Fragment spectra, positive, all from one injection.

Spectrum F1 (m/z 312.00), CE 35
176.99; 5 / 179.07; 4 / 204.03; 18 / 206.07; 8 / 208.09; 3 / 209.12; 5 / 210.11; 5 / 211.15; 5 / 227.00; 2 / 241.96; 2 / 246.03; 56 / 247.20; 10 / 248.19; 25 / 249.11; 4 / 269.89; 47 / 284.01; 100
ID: Reads as inorganic or metal-containing ion. This scan alone may not settle the call. RT = 3365 s

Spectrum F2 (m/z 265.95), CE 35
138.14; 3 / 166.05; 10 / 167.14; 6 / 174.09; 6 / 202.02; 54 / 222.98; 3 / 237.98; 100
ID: Reads as inorganic or metal-containing ion. This scan alone may not settle the call. RT = 3366 s

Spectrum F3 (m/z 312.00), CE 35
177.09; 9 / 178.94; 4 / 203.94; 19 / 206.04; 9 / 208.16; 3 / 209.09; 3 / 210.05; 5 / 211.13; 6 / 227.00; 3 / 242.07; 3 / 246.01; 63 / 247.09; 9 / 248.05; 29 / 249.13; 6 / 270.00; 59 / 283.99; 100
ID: Reads as inorganic or metal-containing ion. This scan alone may not settle the call. RT = 3367 s

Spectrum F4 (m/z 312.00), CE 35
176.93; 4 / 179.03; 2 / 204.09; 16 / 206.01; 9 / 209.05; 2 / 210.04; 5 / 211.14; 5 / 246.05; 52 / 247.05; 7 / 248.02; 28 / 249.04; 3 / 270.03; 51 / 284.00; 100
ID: Reads as inorganic or metal-containing ion. This scan alone may not settle the call. RT = 3369 s

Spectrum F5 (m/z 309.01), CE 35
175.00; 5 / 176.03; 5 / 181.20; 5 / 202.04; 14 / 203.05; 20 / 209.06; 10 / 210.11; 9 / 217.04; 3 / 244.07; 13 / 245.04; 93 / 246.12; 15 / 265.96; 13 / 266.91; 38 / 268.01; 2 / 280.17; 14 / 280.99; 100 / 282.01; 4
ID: Reads as inorganic or metal-containing ion. This scan alone may not settle the call. RT = 3369 s

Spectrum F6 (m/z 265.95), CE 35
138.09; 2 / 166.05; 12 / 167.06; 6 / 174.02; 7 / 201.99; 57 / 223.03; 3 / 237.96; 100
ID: Reads as inorganic or metal-containing ion. This scan alone may not settle the call. RT = 3369 s

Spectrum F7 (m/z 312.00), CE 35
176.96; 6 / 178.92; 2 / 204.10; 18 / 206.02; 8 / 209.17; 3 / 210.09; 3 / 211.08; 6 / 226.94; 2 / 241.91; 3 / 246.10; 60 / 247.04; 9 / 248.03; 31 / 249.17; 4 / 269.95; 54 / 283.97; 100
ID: Reads as inorganic or metal-containing ion. This scan alone may not settle the call. RT = 3370 s

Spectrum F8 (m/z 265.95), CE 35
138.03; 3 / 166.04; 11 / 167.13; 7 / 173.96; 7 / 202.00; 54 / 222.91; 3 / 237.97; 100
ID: Reads as inorganic or metal-containing ion. This scan alone may not settle the call. RT = 3370 s

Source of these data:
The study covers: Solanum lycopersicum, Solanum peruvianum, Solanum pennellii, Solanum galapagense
Acquired on: LTQ-FT (Thermo Fisher Scientific)
This injection: organism: Solanum peruvianum; tissue: fruit; cultivar: LA0372
Title: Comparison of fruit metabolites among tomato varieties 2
